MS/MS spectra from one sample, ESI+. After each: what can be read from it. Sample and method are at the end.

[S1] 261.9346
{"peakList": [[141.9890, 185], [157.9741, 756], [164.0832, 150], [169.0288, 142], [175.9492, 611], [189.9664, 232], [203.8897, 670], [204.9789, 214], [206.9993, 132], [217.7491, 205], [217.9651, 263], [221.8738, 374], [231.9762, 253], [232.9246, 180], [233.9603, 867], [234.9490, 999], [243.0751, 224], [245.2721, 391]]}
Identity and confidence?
Likely inorganic or metal-containing ion. Estimated probability 0.65. tR 2.9 min.

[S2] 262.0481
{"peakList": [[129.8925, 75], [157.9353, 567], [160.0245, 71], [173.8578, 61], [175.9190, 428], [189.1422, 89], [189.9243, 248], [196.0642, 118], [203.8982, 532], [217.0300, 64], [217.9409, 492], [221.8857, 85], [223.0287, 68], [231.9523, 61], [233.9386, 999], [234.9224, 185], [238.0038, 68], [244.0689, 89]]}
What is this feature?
Likely inorganic or metal-containing ion. Estimated probability 0.65. tR 3.6 min.

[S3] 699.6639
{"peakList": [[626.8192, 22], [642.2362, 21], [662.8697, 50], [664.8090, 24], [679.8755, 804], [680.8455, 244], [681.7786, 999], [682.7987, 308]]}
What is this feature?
Likely inorganic or metal-containing ion. Estimated probability 0.65. tR 4.9 min.

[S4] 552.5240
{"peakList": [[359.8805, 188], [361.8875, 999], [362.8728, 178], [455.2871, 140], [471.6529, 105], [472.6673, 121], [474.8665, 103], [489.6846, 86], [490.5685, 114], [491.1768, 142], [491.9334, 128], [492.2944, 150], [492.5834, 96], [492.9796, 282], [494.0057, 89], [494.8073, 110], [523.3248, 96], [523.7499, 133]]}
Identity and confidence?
Likely inorganic or metal-containing ion. Estimated probability 0.65. tR 18.2 min.

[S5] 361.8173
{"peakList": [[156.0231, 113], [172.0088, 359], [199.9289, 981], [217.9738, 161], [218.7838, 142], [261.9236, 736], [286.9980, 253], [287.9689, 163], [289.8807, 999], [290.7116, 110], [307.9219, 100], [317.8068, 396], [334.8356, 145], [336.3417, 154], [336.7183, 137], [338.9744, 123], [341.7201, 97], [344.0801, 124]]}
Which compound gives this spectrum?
Likely inorganic or metal-containing ion. Estimated probability 0.65. tR 18.6 min.

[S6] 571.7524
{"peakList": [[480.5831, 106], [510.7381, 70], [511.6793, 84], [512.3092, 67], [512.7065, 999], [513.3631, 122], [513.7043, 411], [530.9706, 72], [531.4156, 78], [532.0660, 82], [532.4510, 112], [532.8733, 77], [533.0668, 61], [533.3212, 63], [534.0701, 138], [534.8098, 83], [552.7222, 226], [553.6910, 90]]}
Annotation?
Likely inorganic or metal-containing ion. Estimated probability 0.65. tR 18.6 min.

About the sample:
Sample origin: Fungi
Mass spectrometer: amaZon X
Preparation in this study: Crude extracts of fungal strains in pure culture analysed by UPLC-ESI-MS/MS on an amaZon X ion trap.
Sample: setting: root endosphere isolate; material: crude extract of pure fungal culture; method: UPLC-ESI-MS/MS, amaZon X
Title: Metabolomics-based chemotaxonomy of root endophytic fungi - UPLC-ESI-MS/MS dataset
